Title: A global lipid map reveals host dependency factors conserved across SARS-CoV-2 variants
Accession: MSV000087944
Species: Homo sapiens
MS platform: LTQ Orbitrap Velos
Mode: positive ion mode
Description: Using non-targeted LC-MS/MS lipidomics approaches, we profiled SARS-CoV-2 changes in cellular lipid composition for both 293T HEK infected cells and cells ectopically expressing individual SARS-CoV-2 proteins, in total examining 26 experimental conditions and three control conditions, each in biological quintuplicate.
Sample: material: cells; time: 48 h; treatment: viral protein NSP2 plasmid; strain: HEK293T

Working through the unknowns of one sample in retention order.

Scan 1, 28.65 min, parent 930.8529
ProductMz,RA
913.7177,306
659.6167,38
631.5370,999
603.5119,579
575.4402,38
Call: The ion is C59H112NO6+. This scan alone may not settle the call. Some main peaks are unassigned, so the spectrum may be mixed.

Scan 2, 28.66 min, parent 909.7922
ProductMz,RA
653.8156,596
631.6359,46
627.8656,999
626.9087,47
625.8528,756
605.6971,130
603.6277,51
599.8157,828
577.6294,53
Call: The ion is C57H106NaO6+. This scan alone may not settle the call. Some main peaks are unassigned, so the spectrum may be mixed.

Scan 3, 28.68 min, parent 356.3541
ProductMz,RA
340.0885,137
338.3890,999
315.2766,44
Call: The ion is C22H46NO2+. Some main peaks are unassigned, so the spectrum may be mixed.

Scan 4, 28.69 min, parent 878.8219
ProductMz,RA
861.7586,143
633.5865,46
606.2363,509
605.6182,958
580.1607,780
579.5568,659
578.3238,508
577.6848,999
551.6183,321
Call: Tentative composition C55H108NO6+.

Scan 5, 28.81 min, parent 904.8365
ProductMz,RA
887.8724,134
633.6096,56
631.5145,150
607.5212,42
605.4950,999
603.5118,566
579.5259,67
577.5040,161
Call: Tentative composition C57H110NO6+. This scan alone may not settle the call. Some main peaks are unassigned, so the spectrum may be mixed.

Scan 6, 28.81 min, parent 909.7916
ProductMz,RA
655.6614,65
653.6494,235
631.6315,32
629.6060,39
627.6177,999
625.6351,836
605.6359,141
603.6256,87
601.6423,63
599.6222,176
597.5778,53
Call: The ion is C57H106NaO6+. This scan alone may not settle the call.

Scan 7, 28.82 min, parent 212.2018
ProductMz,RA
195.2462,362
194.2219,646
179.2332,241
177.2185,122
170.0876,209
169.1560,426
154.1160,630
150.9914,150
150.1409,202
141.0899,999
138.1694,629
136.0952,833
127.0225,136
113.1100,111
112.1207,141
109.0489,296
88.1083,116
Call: Tentative composition C13H26NO+. Some main peaks are unassigned, so the spectrum may be mixed.

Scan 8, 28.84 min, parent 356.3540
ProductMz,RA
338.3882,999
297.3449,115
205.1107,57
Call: The ion is C22H46NO2+. Some main peaks are unassigned, so the spectrum may be mixed.

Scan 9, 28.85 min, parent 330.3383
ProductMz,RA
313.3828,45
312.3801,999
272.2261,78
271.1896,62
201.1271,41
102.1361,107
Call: Tentative composition C20H44NO2+. Some main peaks are unassigned, so the spectrum may be mixed.

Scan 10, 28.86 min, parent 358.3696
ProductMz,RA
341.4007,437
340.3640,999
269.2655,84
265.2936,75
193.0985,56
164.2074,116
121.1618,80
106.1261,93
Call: Tentative composition C22H48NO2+.

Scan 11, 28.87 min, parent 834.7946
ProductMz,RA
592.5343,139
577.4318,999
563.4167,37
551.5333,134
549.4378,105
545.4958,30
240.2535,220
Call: Tentative composition C53H104NO5+. Some main peaks are unassigned, so the spectrum may be mixed.

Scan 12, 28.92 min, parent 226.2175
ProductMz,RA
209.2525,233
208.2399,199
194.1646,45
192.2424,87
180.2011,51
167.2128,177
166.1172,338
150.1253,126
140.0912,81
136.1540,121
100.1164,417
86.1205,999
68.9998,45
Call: Tentative composition C14H28NO+. This scan alone may not settle the call. Some main peaks are unassigned, so the spectrum may be mixed.

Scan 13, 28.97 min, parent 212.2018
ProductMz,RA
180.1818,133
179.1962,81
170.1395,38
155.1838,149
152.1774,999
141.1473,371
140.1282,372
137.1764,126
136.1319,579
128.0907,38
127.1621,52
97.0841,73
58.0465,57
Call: Tentative composition C13H26NO+. Some main peaks are unassigned, so the spectrum may be mixed.

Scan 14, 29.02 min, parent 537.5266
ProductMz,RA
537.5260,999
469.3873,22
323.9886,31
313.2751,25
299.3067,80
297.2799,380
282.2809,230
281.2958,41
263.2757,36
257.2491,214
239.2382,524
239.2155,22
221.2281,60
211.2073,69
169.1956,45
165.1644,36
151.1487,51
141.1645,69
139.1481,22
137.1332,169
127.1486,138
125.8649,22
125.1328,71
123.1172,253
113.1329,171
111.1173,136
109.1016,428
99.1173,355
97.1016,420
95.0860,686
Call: Candidate ion formulas, none certain: C35H69O3+ 0.87. Top candidate: [M+H]+ of C35H68O3. Assuming C35H69O3+: assigned ions: 297.2799 C19H37O2+, 263.2757 C19H35+, 257.2491 C16H33O2+, 239.2382 C16H31O+, 221.2281 C16H29+, 211.2073 C14H27O+, 169.1956 C12H25+, 165.1644 C12H21+, 151.1487 C11H19+, 141.1645 C10H21+, 137.1332 C10H17+, 127.1486 C9H19+, 125.1328 C9H17+, 123.1172 C9H15+, 113.1329 C8H17+, 111.1173 C8H15+, 109.1016 C8H13+, 99.1173 C7H15+, 97.1016 C7H13+, 95.0860 C7H11+. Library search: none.

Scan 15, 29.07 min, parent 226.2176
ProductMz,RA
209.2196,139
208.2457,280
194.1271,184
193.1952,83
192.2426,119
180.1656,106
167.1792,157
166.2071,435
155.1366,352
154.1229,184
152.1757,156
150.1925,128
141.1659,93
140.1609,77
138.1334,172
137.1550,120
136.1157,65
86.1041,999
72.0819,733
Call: Tentative composition C14H28NO+. This scan alone may not settle the call. Some main peaks are unassigned, so the spectrum may be mixed.

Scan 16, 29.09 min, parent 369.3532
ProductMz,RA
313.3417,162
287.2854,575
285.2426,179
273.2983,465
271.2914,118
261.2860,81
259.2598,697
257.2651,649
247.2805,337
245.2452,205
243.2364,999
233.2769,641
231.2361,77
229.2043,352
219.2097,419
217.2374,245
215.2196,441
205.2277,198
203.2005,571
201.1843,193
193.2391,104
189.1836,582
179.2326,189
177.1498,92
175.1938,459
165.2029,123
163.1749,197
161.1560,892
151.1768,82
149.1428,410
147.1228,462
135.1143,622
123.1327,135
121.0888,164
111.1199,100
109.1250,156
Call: The ion is C27H45+. This scan alone may not settle the call. Some main peaks are unassigned, so the spectrum may be mixed.
